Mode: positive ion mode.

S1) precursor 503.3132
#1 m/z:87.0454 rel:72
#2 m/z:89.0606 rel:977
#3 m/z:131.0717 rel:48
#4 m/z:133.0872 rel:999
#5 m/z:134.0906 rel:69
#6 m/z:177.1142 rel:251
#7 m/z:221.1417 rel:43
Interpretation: By mass alone: 89.0606 C4H9O2+, 87.0454 C4H7O2+. Elutes at 3.8 min.

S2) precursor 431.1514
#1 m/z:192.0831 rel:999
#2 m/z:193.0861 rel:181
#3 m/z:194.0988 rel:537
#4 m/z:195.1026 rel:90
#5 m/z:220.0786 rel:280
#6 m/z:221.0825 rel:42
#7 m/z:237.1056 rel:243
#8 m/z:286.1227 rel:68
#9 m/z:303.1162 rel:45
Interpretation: Not annotated. Elutes at 3.8 min.

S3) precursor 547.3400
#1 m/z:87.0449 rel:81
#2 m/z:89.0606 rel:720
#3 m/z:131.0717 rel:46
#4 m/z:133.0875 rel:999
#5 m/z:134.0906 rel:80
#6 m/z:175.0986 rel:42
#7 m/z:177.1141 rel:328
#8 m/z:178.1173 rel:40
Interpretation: Tentatively dodecaethylene glycol, OCCOCCOCCOCCOCCOCCOCCOCCOCCOCCOCCOCCO (C24H50O13, [M+H]+). Elutes at 3.8 min.
Ranked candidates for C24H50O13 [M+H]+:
0.69 dodecaethylene glycol, OCCOCCOCCOCCOCCOCCOCCOCCOCCOCCOCCOCCO
0.31 none of these
Peak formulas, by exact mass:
m/z 133.0875 C6H13O3+
m/z 131.0717 C6H11O3+
m/z 89.0606 C4H9O2+
m/z 87.0449 C4H7O2+

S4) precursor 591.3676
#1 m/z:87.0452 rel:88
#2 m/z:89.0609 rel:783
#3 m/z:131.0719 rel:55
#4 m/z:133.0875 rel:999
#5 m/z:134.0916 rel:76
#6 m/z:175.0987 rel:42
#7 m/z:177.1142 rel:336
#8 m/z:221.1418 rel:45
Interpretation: By mass alone: 89.0609 C4H9O2+, 87.0452 C4H7O2+. Elutes at 3.9 min.

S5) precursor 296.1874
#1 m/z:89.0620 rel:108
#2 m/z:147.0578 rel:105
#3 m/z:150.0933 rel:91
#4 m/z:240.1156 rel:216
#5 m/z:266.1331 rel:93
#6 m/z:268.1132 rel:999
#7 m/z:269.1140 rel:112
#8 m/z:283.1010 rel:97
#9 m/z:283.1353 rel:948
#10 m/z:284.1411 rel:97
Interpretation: Ion formula probably C16H26NO4+. This scan alone may not settle the call. Some main peaks are unassigned, so the spectrum may be mixed. Elutes at 3.9 min.

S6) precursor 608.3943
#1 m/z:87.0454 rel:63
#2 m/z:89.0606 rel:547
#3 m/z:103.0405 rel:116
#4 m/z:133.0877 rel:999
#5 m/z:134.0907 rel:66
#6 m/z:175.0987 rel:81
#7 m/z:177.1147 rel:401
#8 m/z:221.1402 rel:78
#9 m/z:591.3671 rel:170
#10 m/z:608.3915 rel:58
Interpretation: Mass differences fit NH3 to 591.3671. By mass alone: 89.0606 C4H9O2+, 87.0454 C4H7O2+. Elutes at 3.9 min.

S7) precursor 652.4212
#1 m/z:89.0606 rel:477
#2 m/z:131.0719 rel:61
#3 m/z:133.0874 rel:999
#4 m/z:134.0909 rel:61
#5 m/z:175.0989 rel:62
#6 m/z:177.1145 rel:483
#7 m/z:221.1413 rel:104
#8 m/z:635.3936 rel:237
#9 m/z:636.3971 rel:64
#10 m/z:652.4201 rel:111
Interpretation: Ion formula probably C32H62NO12+. This spectrum alone may not be enough to confirm it. Elutes at 4.0 min.
Peak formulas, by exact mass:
m/z 652.4201 precursor
m/z 635.3936 C32H59O12+ (NH3 lost)
m/z 133.0874 C6H13O3+
m/z 89.0606 C4H9O2+

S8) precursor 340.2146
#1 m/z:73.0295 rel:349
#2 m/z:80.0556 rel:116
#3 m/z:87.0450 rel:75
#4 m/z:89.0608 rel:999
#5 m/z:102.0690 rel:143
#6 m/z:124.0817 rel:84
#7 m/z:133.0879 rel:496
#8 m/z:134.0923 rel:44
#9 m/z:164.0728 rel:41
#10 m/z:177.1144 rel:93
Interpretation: By mass alone: 89.0608 C4H9O2+, 87.0450 C4H7O2+, 73.0295 C3H5O2+. Elutes at 4.0 min.

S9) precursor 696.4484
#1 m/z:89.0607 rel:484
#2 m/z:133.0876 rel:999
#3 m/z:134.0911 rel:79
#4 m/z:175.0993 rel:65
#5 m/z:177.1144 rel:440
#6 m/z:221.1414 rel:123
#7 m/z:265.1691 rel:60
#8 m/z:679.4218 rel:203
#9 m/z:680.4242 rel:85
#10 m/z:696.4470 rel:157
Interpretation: Mass differences fit NH3 to 679.4218. By mass alone: 89.0607 C4H9O2+. Elutes at 4.0 min.

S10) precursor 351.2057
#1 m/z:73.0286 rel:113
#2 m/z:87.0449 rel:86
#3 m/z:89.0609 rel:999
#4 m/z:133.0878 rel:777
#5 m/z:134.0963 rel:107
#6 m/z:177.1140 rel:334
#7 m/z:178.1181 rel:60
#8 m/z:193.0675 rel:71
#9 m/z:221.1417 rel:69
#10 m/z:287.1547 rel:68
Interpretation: By mass alone: 89.0609 C4H9O2+, 87.0449 C4H7O2+, 73.0286 C3H5O2+. Elutes at 4.0 min.

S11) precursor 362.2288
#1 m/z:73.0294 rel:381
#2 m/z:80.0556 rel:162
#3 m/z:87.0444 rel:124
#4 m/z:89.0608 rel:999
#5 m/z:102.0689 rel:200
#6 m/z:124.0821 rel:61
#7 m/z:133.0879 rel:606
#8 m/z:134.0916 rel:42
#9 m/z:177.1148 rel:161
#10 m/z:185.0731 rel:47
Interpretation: By mass alone: 89.0608 C4H9O2+, 87.0444 C4H7O2+, 73.0294 C3H5O2+. Formula candidates: C16H32N3O6+ (score 0.11, explains 81%). Elutes at 4.1 min.

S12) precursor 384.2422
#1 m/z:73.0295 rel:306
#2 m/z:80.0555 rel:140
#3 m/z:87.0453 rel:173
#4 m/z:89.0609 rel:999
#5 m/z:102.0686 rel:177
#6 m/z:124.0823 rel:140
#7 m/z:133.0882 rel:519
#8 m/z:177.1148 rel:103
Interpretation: By mass alone: 89.0609 C4H9O2+, 87.0453 C4H7O2+, 73.0295 C3H5O2+. Elutes at 4.1 min.

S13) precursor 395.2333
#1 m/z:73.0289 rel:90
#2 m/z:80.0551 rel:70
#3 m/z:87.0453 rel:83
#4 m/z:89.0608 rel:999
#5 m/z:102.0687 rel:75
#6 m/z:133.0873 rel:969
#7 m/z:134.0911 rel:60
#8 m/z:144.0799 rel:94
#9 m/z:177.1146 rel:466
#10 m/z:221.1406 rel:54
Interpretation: By mass alone: 89.0608 C4H9O2+, 87.0453 C4H7O2+, 73.0289 C3H5O2+. Elutes at 4.1 min.

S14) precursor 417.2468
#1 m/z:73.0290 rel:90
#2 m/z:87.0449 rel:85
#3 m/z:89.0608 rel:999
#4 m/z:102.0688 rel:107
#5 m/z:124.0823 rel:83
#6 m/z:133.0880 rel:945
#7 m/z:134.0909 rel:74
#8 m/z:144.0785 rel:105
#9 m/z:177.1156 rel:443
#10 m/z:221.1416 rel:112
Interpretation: Reads as magnesium adduct ion (MgC13H37N4O9+). Elutes at 4.2 min.

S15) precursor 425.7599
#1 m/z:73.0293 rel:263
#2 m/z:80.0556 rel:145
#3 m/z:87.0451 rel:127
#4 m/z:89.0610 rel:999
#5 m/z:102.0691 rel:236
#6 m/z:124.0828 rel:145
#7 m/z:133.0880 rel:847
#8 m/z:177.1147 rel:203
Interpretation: By mass alone: 89.0610 C4H9O2+, 87.0451 C4H7O2+, 73.0293 C3H5O2+. Elutes at 4.2 min.

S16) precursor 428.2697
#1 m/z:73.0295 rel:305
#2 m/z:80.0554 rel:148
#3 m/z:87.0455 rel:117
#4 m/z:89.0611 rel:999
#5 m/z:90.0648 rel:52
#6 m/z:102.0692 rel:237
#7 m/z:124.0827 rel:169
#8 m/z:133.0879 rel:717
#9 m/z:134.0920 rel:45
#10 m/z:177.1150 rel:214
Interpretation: By mass alone: 89.0611 C4H9O2+, 87.0455 C4H7O2+, 73.0295 C3H5O2+. Elutes at 4.2 min.

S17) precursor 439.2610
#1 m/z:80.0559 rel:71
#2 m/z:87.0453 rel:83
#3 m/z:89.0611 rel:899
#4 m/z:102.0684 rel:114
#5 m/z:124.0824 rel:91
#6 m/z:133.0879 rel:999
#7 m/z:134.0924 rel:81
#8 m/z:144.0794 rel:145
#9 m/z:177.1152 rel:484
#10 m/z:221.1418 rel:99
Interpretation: By mass alone: 89.0611 C4H9O2+, 87.0453 C4H7O2+. Elutes at 4.2 min.

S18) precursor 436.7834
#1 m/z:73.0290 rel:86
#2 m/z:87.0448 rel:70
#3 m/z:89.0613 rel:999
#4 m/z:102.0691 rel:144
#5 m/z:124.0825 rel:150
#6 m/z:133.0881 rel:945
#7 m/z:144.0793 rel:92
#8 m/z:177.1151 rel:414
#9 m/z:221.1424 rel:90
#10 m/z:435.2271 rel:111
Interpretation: By mass alone: 89.0613 C4H9O2+, 87.0448 C4H7O2+, 73.0290 C3H5O2+. Elutes at 4.2 min.

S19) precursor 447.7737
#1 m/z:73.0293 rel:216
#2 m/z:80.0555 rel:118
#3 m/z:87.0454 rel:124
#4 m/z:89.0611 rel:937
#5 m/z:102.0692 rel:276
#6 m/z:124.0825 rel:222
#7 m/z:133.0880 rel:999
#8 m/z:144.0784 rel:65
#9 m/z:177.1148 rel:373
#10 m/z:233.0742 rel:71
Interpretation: By mass alone: 89.0611 C4H9O2+, 87.0454 C4H7O2+, 73.0293 C3H5O2+. Elutes at 4.2 min.

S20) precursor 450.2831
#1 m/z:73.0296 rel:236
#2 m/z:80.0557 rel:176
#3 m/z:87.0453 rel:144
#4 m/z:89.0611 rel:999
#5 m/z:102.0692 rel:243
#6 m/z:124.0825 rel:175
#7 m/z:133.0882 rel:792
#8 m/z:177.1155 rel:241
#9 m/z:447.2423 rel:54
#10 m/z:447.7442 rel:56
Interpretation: By mass alone: 89.0611 C4H9O2+, 87.0453 C4H7O2+, 73.0296 C3H5O2+. Elutes at 4.2 min.

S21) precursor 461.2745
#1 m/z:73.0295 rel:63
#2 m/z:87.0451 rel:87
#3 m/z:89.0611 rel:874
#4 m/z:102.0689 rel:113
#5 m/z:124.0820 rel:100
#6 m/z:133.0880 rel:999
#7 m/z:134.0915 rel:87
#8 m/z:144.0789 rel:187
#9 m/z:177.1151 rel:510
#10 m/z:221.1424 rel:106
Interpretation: By mass alone: 89.0611 C4H9O2+, 87.0451 C4H7O2+, 73.0295 C3H5O2+. Elutes at 4.2 min.

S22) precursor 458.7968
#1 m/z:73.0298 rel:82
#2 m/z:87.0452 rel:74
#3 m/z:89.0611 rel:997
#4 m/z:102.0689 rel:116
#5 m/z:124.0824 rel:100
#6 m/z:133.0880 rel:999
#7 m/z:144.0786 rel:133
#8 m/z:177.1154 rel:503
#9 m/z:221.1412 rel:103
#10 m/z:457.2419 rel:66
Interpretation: By mass alone: 89.0611 C4H9O2+, 87.0452 C4H7O2+, 73.0298 C3H5O2+. Elutes at 4.2 min.

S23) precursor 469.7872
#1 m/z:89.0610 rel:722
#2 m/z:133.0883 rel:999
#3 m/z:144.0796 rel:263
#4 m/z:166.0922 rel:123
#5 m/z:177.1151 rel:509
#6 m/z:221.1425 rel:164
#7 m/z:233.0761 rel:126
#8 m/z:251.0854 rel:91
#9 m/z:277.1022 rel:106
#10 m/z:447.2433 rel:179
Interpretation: By mass alone: 89.0610 C4H9O2+. Elutes at 4.2 min.

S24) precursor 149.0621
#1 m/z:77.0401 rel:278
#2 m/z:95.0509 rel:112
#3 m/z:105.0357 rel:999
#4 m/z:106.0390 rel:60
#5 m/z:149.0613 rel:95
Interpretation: Formula candidates: C6H13O2S+ (score 0.29, explains 71%). Elutes at 4.3 min.

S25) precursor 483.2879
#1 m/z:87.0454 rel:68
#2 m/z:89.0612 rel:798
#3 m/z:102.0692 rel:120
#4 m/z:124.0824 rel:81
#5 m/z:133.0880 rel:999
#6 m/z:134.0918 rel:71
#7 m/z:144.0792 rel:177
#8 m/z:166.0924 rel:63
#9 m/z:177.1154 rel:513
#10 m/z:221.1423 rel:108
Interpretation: By mass alone: 89.0612 C4H9O2+, 87.0454 C4H7O2+. Elutes at 4.3 min.

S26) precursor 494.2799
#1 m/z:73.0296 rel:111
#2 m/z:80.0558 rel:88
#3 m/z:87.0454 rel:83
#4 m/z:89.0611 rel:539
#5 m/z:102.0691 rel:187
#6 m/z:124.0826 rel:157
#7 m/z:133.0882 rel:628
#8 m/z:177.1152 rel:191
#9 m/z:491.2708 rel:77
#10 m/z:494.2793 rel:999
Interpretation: By mass alone: 89.0611 C4H9O2+, 87.0454 C4H7O2+, 73.0296 C3H5O2+. Elutes at 4.3 min.

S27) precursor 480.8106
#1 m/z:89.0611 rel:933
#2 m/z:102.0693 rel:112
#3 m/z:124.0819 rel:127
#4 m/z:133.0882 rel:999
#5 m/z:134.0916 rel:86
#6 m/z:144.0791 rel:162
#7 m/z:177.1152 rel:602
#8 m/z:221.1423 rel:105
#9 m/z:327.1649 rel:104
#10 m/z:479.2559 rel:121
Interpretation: By mass alone: 89.0611 C4H9O2+. Elutes at 4.3 min.

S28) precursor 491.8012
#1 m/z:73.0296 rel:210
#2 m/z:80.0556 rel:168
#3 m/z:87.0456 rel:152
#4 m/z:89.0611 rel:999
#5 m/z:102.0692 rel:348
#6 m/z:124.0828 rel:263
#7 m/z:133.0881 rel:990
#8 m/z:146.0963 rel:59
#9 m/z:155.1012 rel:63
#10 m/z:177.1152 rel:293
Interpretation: By mass alone: 89.0611 C4H9O2+, 87.0456 C4H7O2+, 73.0296 C3H5O2+. Elutes at 4.3 min.

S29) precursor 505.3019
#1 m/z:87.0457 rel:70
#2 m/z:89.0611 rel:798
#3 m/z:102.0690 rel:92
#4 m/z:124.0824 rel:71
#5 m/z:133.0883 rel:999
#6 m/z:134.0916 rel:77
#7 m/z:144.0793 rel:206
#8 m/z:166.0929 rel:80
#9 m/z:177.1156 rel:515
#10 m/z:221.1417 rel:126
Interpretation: By mass alone: 89.0611 C4H9O2+, 87.0457 C4H7O2+. Elutes at 4.3 min.

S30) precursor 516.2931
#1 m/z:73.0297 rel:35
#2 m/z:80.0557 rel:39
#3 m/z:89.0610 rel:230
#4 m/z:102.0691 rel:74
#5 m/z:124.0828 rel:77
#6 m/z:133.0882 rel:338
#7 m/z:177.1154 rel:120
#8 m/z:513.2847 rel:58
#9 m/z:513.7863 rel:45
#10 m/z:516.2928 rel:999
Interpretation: By mass alone: 89.0610 C4H9O2+, 73.0297 C3H5O2+. Elutes at 4.3 min.

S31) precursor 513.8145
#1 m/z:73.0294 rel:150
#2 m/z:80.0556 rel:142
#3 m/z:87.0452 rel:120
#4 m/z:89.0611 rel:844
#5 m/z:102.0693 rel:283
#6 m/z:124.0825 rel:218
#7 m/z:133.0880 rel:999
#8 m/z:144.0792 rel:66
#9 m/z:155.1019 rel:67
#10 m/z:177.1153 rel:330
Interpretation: By mass alone: 89.0611 C4H9O2+, 87.0452 C4H7O2+, 73.0294 C3H5O2+. Elutes at 4.3 min.

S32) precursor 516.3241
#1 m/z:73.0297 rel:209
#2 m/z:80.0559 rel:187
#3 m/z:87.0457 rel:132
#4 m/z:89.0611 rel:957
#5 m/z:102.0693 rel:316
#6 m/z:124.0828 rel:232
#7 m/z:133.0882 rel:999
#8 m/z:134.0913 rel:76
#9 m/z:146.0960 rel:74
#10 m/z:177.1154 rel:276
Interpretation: By mass alone: 89.0611 C4H9O2+, 87.0457 C4H7O2+, 73.0297 C3H5O2+. Elutes at 4.3 min.

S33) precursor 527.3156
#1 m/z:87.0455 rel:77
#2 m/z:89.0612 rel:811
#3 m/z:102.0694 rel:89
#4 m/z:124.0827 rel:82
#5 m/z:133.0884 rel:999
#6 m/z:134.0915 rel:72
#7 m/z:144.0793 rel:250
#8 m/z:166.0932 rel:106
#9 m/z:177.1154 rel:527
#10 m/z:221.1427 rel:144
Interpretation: By mass alone: 89.0612 C4H9O2+, 87.0455 C4H7O2+. Elutes at 4.3 min.

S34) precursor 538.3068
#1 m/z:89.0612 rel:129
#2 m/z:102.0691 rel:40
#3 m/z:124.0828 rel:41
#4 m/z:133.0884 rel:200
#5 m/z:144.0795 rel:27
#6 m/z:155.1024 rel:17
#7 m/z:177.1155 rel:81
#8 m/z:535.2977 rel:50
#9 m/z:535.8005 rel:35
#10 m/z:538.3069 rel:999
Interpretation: By mass alone: 89.0612 C4H9O2+. Elutes at 4.3 min.

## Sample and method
Organism: Homo sapiens
Mass spectrometer: maXis
Study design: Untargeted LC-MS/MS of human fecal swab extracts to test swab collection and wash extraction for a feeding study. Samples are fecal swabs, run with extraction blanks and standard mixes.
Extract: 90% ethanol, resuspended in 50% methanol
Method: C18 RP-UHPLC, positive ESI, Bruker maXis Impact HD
Material: feces (swab extract)
Study: feeding study
